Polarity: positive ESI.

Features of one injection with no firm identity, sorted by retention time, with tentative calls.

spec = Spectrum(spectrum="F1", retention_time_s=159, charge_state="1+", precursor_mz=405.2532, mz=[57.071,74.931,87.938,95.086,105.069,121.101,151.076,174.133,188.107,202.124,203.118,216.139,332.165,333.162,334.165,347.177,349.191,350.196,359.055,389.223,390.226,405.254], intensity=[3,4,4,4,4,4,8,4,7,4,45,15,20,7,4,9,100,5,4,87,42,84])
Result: Tentative composition C26H33N2O2+.
Peak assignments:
- 151.076 C9H11O2+
- 188.107 C12H14NO+
- 203.118 C12H15N2O+
- 216.139 C14H18NO+ loss of C12H15NO
- 332.165 C22H22NO2+ loss of C4H11N
- 333.162 C21H21N2O2+ loss of C5H12
- 347.177 C22H23N2O2+ loss of C4H10
- 349.191 C22H25N2O2+ loss of C4H8
- 389.223 C25H29N2O2+ loss of CH4
- 405.254 C26H33N2O2+ (precursor)

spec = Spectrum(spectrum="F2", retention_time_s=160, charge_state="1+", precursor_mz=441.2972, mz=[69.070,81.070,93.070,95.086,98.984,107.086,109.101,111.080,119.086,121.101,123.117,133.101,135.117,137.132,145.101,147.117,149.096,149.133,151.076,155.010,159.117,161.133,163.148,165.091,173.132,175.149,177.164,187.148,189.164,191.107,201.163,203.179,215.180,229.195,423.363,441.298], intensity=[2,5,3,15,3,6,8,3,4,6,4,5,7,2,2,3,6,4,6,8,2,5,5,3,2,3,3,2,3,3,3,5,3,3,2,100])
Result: Tentative composition C26H42NaO4+.
Chance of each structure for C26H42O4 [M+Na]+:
- Maxacalcitol, C=C1C(=CC=C2CCCC3(C)C2CCC3C(C)OCCC(C)(C)O)CC(O)CC1O 0.17
- CC(=O)OC1CCC2(C)C(CCC3C2CCC2(C)C(C(C)CCC(=O)O)CCC32)C1 0.06
- other 0.77
Peak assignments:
- 69.070 C5H9+
- 81.070 C6H9+
- 93.070 C7H9+
- 95.086 C7H11+
- 107.086 C8H11+
- 109.101 C8H13+
- 111.080 C7H11O+
- 119.086 C9H11+
- 121.101 C9H13+
- 123.117 C9H15+
- 133.101 C10H13+
- 135.117 C10H15+
- 137.132 C10H17+
- 145.101 C11H13+
- 147.117 C11H15+
- 149.096 C10H13O+
- 149.133 C11H17+
- 151.076 C9H11O2+
- 159.117 C12H15+
- 161.133 C12H17+
- 163.148 C12H19+
- 165.091 C10H13O2+
- 173.132 C13H17+
- 175.149 C13H19+
- 177.164 C13H21+
- 187.148 C14H19+
- 189.164 C14H21+
- 191.107 C12H15O2+
- 201.163 C15H21+
- 203.179 C15H23+
- 215.180 C16H23+
- 229.195 C17H25+
- 441.298 C26H42NaO4+ (precursor)

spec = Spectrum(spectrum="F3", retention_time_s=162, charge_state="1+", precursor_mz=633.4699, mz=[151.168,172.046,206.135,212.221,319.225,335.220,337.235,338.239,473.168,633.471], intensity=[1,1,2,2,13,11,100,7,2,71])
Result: Tentative composition C36H66NaO7+.
Chance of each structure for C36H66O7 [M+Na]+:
- CCCCCC=CCC(O)C(O)CCCCCCCC(=O)OC(CCCCCCCC(=O)O)C(O)CC=CCCCCC (in silico) 0.06
- CCCCCC=CCC(O)C(O)CCCCCCCC(=O)OC(CC=CCCCCC)C(O)CCCCCCCC(=O)O (in silico) 0.03
- CCCCCCC(O)CC=CCCCCCCC(O)C(=O)OC(CCCCCCC=CCC(O)CCCCCC)C(=O)O (in silico) 0.03
- other 0.88
Peak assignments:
- 319.225 C18H32NaO3+
- 335.220 C18H32NaO4+
- 337.235 C18H34NaO4+
- 633.471 C36H66NaO7+ (precursor)

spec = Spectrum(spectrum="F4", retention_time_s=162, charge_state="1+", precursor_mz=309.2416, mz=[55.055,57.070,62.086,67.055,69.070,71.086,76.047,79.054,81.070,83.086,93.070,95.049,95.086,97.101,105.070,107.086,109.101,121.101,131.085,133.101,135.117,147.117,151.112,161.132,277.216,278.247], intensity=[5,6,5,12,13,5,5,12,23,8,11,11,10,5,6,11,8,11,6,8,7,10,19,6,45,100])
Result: Composition C19H33O3+; not identified further. Likely class: Fatty Acyls.
Peak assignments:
- 55.055 C4H7+
- 57.070 C4H9+
- 67.055 C5H7+
- 69.070 C5H9+
- 71.086 C5H11+
- 79.054 C6H7+
- 81.070 C6H9+
- 83.086 C6H11+
- 93.070 C7H9+
- 95.049 C6H7O+
- 95.086 C7H11+
- 97.101 C7H13+
- 105.070 C8H9+
- 107.086 C8H11+
- 109.101 C8H13+
- 121.101 C9H13+ loss of C10H20O3
- 131.085 C10H11+ loss of C9H22O3
- 133.101 C10H13+ loss of C9H20O3
- 135.117 C10H15+ loss of C9H18O3
- 147.117 C11H15+ loss of C8H18O3
- 151.112 C10H15O+ loss of C9H18O2
- 161.132 C12H17+ loss of C7H16O3
- 277.216 C18H29O2+ loss of CH4O

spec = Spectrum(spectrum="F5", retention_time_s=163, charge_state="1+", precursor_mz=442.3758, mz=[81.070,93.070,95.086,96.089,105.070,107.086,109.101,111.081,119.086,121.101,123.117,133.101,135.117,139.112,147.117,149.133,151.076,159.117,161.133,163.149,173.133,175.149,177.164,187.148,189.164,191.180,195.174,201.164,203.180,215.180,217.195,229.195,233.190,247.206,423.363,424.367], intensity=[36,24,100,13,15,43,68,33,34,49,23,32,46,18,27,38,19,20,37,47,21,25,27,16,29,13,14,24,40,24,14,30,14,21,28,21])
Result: Mass differences fit H2O to 424.367. By mass alone: 173.133 C13H17+, 163.149 C12H19+, 161.133 C12H17+, 159.117 C12H15+, 151.076 C9H11O2+, 149.133 C11H17+, 147.117 C11H15+, 139.112 C9H15O+, 135.117 C10H15+, 133.101 C10H13+, 123.117 C9H15+, 121.101 C9H13+, 119.086 C9H11+, 111.081 C7H11O+, 109.101 C8H13+, 107.086 C8H11+, 105.070 C8H9+, 95.086 C7H11+, 93.070 C7H9+, 81.070 C6H9+. No formula scored well. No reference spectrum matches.

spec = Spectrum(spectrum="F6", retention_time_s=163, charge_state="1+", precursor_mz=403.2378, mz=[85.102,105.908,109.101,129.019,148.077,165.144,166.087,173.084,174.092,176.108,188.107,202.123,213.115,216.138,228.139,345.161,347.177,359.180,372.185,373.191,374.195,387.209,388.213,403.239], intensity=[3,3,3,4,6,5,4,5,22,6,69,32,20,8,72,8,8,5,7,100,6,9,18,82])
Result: Tentative composition C26H31N2O2+.
Peak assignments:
- 148.077 C9H10NO+
- 166.087 C9H12NO2+
- 174.092 C11H12NO+
- 176.108 C11H14NO+
- 188.107 C12H14NO+
- 202.123 C13H16NO+
- 213.115 C14H15NO+•
- 216.138 C14H18NO+ loss of C12H13NO
- 228.139 C15H18NO+ loss of C11H13NO
- 345.161 C22H21N2O2+ loss of C4H10
- 347.177 C22H23N2O2+ loss of C4H8
- 373.191 C24H25N2O2+ loss of C2H6
- 387.209 C25H27N2O2+ loss of CH4
- 388.213 C25H28N2O2+•
- 403.239 C26H31N2O2+ (precursor)

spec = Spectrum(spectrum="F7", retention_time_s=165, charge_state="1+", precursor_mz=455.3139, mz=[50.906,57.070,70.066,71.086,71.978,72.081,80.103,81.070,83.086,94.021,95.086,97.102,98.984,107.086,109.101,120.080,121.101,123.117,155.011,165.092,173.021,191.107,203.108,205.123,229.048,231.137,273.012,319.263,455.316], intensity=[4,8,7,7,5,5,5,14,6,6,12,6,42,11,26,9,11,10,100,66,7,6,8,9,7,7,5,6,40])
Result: By mass alone: 165.092 C10H13O2+, 123.117 C9H15+, 121.101 C9H13+, 120.080 C8H10N+, 109.101 C8H13+, 107.086 C8H11+, 97.102 C7H13+, 95.086 C7H11+, 83.086 C6H11+, 81.070 C6H9+, 71.086 C5H11+, 70.066 C4H8N+, 57.070 C4H9+. Formula candidates: C22H48O7P+ (89% of fragment height). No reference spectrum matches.

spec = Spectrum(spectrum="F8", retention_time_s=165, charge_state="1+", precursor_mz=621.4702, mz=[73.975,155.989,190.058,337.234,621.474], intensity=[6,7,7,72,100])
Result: Tentative composition C35H66NaO7+.
Peak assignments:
- 337.234 C18H34NaO4+
- 621.474 C35H66NaO7+ (precursor)

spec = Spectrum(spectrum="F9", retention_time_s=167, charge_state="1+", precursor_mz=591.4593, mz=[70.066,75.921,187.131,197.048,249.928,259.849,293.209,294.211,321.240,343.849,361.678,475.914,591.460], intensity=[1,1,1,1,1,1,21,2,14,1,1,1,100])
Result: C34H64NaO6+; most likely C34H64O6 as [M+Na]+. No structure assigned. Another ion of the same compound would help confirm this.
Peak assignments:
- 293.209 C16H30NaO3+
- 321.240 C18H34NaO3+
- 591.460 C34H64NaO6+ (precursor)

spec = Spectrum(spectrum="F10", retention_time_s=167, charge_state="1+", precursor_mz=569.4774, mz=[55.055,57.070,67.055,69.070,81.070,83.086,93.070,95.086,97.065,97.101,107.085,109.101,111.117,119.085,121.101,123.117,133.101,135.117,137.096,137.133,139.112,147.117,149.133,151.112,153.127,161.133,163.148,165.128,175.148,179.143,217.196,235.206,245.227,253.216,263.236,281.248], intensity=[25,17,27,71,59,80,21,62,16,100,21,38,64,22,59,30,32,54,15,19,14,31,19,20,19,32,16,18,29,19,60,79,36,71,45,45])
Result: C34H65O6+; most likely C34H64O6 as [M+H]+. No structure assigned.
Peak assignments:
- 55.055 C4H7+
- 57.070 C4H9+
- 67.055 C5H7+
- 69.070 C5H9+
- 81.070 C6H9+
- 83.086 C6H11+
- 93.070 C7H9+
- 95.086 C7H11+
- 97.065 C6H9O+
- 97.101 C7H13+
- 107.085 C8H11+
- 109.101 C8H13+
- 111.117 C8H15+
- 119.085 C9H11+
- 121.101 C9H13+
- 123.117 C9H15+
- 133.101 C10H13+
- 135.117 C10H15+
- 137.096 C9H13O+
- 137.133 C10H17+
- 139.112 C9H15O+
- 147.117 C11H15+
- 149.133 C11H17+
- 151.112 C10H15O+
- 153.127 C10H17O+
- 161.133 C12H17+
- 163.148 C12H19+
- 165.128 C11H17O+
- 175.148 C13H19+
- 179.143 C12H19O+
- 217.196 C16H25+
- 235.206 C16H27O+
- 245.227 C18H29+
- 253.216 C16H29O2+
- 263.236 C18H31O+
- 281.248 C18H33O2+

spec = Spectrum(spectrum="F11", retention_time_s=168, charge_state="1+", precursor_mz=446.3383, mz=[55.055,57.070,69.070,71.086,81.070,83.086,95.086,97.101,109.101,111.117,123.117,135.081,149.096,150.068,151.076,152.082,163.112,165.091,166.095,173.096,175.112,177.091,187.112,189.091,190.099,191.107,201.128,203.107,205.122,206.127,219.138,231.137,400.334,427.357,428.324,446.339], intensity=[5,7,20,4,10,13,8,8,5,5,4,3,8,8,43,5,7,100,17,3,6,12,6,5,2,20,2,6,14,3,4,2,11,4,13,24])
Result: Mass differences fit CH2O2 to 400.334. Formula candidates: C26H44N3O3+ (90% of fragment height); C24H49NO4P+ (90% of fragment height). The first would be C26H43N3O3 as [M+H]+. If C26H44N3O3+: fragments: 400.334 C25H42N3O+, 205.122 C13H17O2+, 203.107 C13H15O2+, 191.107 C12H15O2+, 189.091 C12H13O2+, 187.112 C13H15O+, 177.091 C11H13O2+, 175.112 C12H15O+, 165.091 C10H13O2+, 163.112 C11H15O+, 151.076 C9H11O2+, 149.096 C10H13O+, 111.117 C8H15+, 109.101 C8H13+, 97.101 C7H13+, 95.086 C7H11+, 83.086 C6H11+, 81.070 C6H9+, 71.086 C5H11+, 69.070 C5H9+, 57.070 C4H9+, 55.055 C4H7+. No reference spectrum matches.

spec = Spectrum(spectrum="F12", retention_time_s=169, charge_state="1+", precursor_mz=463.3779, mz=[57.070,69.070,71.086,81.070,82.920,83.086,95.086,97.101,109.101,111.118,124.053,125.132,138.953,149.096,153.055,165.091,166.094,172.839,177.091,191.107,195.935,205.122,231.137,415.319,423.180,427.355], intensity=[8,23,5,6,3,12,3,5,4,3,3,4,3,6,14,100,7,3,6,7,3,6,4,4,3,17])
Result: Tentatively Cc1c(C)c2c(c(C)c1O)CCC(C)(CCCC(C)CCCC(C)(O)CCCC(C)(C)O)O2 or a related isomer (C29H50O4, [M+H]+).
Chance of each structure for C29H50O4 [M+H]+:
- Cc1c(C)c2c(c(C)c1O)CCC(C)(CCCC(C)CCCC(C)(O)CCCC(C)(C)O)O2 0.15
- Cc1c(C)c2c(c(C)c1O)CCC(C)(CCCC(C)CC(O)CC(C)CCCC(C)(C)O)O2 0.05
- other 0.80
Peak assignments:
- 57.070 C4H9+
- 69.070 C5H9+
- 71.086 C5H11+
- 81.070 C6H9+
- 83.086 C6H11+
- 97.101 C7H13+
- 149.096 C10H13O+
- 153.055 C8H9O3+
- 165.091 C10H13O2+
- 177.091 C11H13O2+
- 191.107 C12H15O2+
- 205.122 C13H17O2+

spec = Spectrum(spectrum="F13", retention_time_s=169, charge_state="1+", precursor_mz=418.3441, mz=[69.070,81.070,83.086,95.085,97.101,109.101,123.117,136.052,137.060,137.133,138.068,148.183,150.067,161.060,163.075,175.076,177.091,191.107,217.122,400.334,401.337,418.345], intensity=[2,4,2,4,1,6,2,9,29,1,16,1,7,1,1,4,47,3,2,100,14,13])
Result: Mass differences fit H2O to 400.334. By mass alone: 109.101 C8H13+. Formula candidates: C25H44N3O2+ (93% of fragment height); C24H49ClNO2+ (93% of fragment height). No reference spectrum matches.

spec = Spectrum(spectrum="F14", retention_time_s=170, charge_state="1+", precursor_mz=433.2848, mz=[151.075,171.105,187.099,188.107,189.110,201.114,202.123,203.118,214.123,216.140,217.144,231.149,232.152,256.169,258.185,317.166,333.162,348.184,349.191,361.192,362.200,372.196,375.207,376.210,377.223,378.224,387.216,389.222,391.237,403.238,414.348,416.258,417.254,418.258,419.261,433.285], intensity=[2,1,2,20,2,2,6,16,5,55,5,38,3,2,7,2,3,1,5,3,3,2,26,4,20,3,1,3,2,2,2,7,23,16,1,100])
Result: Composition C28H37N2O2+; not identified further. Likely class: Quinolines and derivatives.
Peak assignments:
- 188.107 C12H14NO+
- 202.123 C13H16NO+
- 203.118 C12H15N2O+
- 214.123 C14H16NO+
- 231.149 C14H19N2O+
- 256.169 C17H22NO+ loss of C11H15NO
- 258.185 C17H24NO+ loss of C11H13NO
- 317.166 C21H21N2O+ loss of C7H16O
- 349.191 C22H25N2O2+ loss of C6H12
- 361.192 C23H25N2O2+ loss of C5H12
- 375.207 C24H27N2O2+ loss of C4H10
- 377.223 C24H29N2O2+ loss of C4H8
- 389.222 C25H29N2O2+ loss of C3H8
- 391.237 C25H31N2O2+ loss of C3H6
- 416.258 C28H34NO2+ loss of NH3
- 417.254 C27H33N2O2+ loss of CH4
- 433.285 C28H37N2O2+ (precursor)

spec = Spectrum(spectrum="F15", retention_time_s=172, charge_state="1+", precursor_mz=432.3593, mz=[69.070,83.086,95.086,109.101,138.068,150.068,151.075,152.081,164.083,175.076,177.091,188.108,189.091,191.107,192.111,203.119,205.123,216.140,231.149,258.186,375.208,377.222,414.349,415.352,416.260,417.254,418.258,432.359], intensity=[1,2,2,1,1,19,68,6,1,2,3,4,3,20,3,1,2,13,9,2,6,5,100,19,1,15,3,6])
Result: Mass differences fit H2O to 414.349. Formula candidates: C26H46N3O2+ (65% of fragment height); C24H51NO3P+ (60% of fragment height). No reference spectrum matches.
